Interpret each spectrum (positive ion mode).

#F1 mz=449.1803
93.071 = 40 C7H9+
109.065 = 43 C7H9O+
157.102 = 48 C12H13+
201.091 = 45 C13H13O2+
203.071 = 40 C12H11O3+
218.953 = 83
225.128 = 64 C16H17O+
227.107 = 59 C15H15O2+
243.102 = 45 C15H15O3+
293.117 = 43
297.113 = 53 C18H17O4+ (C5H12O5 lost)
303.330 = 80
343.155 = 40 C20H23O5+ (C3H6O4 lost)
371.112 = 44
371.148 = 52
403.176 = 46 C22H27O7+ (CH2O2 lost)
405.154 = 41
417.120 = 62
417.158 = 63
431.137 = 44
431.170 = 85
449.180 = 999 C23H29O9+ precursor
Which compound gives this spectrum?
Tentative composition C23H29O9+. Retention time: 8.1 min.

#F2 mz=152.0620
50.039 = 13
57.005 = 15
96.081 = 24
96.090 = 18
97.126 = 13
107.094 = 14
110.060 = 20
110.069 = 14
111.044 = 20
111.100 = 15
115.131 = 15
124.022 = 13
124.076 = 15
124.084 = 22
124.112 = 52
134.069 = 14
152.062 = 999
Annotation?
No confident formula. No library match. Retention time: 8.2 min.

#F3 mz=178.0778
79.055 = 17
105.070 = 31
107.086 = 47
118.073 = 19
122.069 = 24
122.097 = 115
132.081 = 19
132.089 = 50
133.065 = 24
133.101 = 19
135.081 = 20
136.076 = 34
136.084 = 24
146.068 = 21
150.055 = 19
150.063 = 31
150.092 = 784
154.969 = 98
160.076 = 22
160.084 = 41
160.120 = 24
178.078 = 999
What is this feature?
No confident formula. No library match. Retention time: 8.2 min.

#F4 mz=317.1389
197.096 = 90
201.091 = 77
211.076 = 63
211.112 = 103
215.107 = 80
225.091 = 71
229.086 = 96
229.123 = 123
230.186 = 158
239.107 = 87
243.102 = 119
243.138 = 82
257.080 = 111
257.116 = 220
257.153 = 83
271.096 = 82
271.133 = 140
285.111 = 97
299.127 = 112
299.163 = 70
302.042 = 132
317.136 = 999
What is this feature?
Losses from the precursor: C2H2O3 to 243.138. No confident formula. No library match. Retention time: 8.2 min.

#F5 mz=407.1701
213.091 = 72 C14H13O2+ (C7H14O6 lost)
217.925 = 112
227.071 = 60 C14H11O3+ (C7H16O5 lost)
227.107 = 71 C15H15O2+ (C6H12O6 lost)
241.086 = 76 C15H13O3+ (C6H14O5 lost)
241.122 = 71
255.102 = 72 C16H15O3+ (C5H12O5 lost)
269.081 = 70
269.118 = 89 C17H17O3+ (C4H10O5 lost)
283.133 = 69 C18H19O3+ (C3H8O5 lost)
287.128 = 72
301.107 = 63 C17H17O5+ (C4H10O3 lost)
301.144 = 63 C18H21O4+ (C3H6O4 lost)
303.348 = 65
315.122 = 72
329.138 = 82 C19H21O5+ (C2H6O3 lost)
343.155 = 62 C20H23O5+ (CH2O2 + H2O lost)
347.112 = 62
347.149 = 61
375.108 = 62
389.157 = 104
407.169 = 999 C21H27O8+ precursor
Annotation?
Likely formula C21H26O8 ([M+H]+, ion C21H27O8+). Retention time: 8.2 min.

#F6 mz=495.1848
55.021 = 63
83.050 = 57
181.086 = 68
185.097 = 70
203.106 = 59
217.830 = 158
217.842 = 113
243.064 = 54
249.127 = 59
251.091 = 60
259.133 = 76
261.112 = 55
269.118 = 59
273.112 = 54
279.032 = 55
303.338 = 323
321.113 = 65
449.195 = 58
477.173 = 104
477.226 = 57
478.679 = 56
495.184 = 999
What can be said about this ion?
Fragments with one fitting formula: 83.050 C5H7O+. No confident formula. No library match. Retention time: 8.2 min.

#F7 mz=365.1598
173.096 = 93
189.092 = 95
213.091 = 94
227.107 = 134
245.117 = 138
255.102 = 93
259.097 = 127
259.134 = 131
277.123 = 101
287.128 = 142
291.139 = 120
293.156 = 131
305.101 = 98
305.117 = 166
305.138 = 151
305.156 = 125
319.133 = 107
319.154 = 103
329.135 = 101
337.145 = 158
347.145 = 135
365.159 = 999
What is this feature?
Likely formula C19H24O7 ([M+H]+, ion C19H25O7+). Retention time: 8.2 min.

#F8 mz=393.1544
199.112 = 50 C14H15O+ (C6H10O7 lost)
211.112 = 52 C15H15O+ (C5H10O7 lost)
213.091 = 61 C14H13O2+ (C6H12O6 lost)
218.146 = 54
227.071 = 54 C14H11O3+ (C6H14O5 lost)
227.107 = 56 C15H15O2+ (C5H10O6 lost)
241.086 = 80 C15H13O3+ (C5H12O5 lost)
241.123 = 58 C16H17O2+ (C4H8O6 lost)
245.118 = 57 C15H17O3+ (C5H8O5 lost)
255.102 = 65 C16H15O3+ (C4H10O5 lost)
255.138 = 59 C17H19O2+ (C3H6O6 lost)
259.096 = 52 C15H15O4+ (C5H10O4 lost)
273.112 = 75 C16H17O4+ (C4H8O4 lost)
287.127 = 88
301.107 = 53 C17H17O5+ (C3H8O3 lost)
303.330 = 65
315.120 = 80
333.133 = 107 C18H21O6+ (C2H4O2 lost)
343.118 = 51 C19H19O6+ (CH6O2 lost)
361.125 = 75
375.142 = 65
393.153 = 999 C20H25O8+ precursor
What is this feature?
Likely formula C20H24O8 ([M+H]+, ion C20H25O8+). Retention time: 8.2 min.

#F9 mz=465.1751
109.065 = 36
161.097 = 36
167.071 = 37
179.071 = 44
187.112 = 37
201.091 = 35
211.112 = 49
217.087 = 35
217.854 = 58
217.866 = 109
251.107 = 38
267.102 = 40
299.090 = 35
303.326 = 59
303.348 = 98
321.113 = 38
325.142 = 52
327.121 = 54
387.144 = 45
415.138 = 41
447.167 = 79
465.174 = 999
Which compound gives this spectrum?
Losses from the precursor: H2O to 447.167. Fragments with one fitting formula: 109.065 C7H9O+. No confident formula. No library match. Retention time: 8.2 min.

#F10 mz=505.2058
83.050 = 58 C5H7O+
95.050 = 60 C6H7O+
157.101 = 68 C12H13+
161.097 = 67 C11H13O+
175.112 = 56 C12H15O+
189.091 = 95 C12H13O2+
237.091 = 55 C16H13O2+
303.329 = 75
303.349 = 63
325.106 = 55
381.133 = 60
413.130 = 64
427.140 = 56 C23H23O8+ (C3H10O2 lost)
445.151 = 133 C23H25O9+ (C3H8O lost)
461.177 = 55
469.186 = 83 C26H29O8+ (2 H2O lost)
473.149 = 105
473.190 = 82
487.159 = 86
487.199 = 93 C26H31O9+ (H2O lost)
487.239 = 59
505.207 = 999 C26H33O10+ precursor
Annotation?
Tentative composition C26H33O10+. A better scan would help confirm this. Retention time: 8.2 min.

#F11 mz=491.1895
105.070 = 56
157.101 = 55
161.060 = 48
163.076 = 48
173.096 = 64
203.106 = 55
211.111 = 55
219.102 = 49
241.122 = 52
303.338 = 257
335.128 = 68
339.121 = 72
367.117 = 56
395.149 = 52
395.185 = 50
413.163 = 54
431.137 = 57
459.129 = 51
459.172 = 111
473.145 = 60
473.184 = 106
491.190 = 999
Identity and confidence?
Tentative composition C25H31O10+. A better scan would help confirm this. Retention time: 8.2 min.

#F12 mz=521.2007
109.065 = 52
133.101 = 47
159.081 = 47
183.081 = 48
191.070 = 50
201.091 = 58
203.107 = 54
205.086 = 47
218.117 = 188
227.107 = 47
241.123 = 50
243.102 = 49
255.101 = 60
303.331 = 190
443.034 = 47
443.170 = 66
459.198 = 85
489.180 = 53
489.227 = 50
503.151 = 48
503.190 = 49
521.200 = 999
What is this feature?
Losses from the precursor: H2O to 503.190. Fragments with one fitting formula: 133.101 C10H13+, 109.065 C7H9O+. No confident formula. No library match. Retention time: 8.2 min.

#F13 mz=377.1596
201.091 = 66 C13H13O2+ (C7H12O5 lost)
211.112 = 71 C15H15O+ (C5H10O6 lost)
229.086 = 65 C14H13O3+ (C6H12O4 lost)
229.122 = 65 C15H17O2+ (C5H8O5 lost)
243.102 = 81 C15H15O3+ (C5H10O4 lost)
257.081 = 69 C15H13O4+ (C5H12O3 lost)
257.117 = 105 C16H17O3+ (C4H8O4 lost)
271.097 = 96 C16H15O4+ (C4H10O3 lost)
271.133 = 89 C17H19O3+ (C3H6O4 lost)
285.111 = 86
285.148 = 67
299.091 = 69
299.128 = 106 C18H19O4+ (C2H6O3 lost)
303.120 = 90
313.142 = 64
317.098 = 65
317.139 = 113 C18H21O5+ (C2H4O2 lost)
331.116 = 63
331.151 = 100
345.135 = 65 C19H21O6+ (CH4O lost)
359.147 = 117
377.159 = 999 C20H25O7+ precursor
What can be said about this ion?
Ion formula C20H25O7+; adduct and structure open. Retention time: 8.2 min.

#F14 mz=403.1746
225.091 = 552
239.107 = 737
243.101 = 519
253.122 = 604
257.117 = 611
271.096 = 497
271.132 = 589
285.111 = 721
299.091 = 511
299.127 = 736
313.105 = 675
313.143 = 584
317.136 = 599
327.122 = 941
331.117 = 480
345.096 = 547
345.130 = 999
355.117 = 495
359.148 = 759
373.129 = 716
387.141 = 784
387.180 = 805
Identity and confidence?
Ion formula C22H27O7+; adduct and structure open. A better scan would help confirm this. Retention time: 8.3 min.

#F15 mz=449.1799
81.034 = 124 C5H5O+
141.055 = 52 C7H9O3+
159.081 = 55 C11H11O+
213.091 = 53 C14H13O2+
218.958 = 77
241.086 = 47 C15H13O3+
241.122 = 48 C16H17O2+
255.101 = 55
281.118 = 49 C18H17O3+ (C5H12O6 lost)
297.112 = 64
303.335 = 52
311.128 = 53
325.144 = 52 C20H21O4+ (C3H8O5 lost)
329.101 = 46
343.117 = 49
371.149 = 60 C21H23O6+ (C2H6O3 lost)
399.145 = 54 C22H23O7+ (CH6O2 lost)
417.117 = 80
417.156 = 102 C22H25O8+ (CH4O lost)
431.133 = 60
431.173 = 87
449.179 = 999 C23H29O9+ precursor
Which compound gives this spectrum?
Tentative composition C23H29O9+. A better scan would help confirm this. Retention time: 8.3 min.

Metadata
Listed for the study as a whole: Synechococcus, environmental samples
Acquired on: Orbitrap QExactive HF
Preparation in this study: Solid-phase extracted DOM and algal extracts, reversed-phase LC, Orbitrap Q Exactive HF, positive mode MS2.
Material: mixture of algal extract and marine DOM
Project: DOM Interlab-LCMS 2021 - lab15
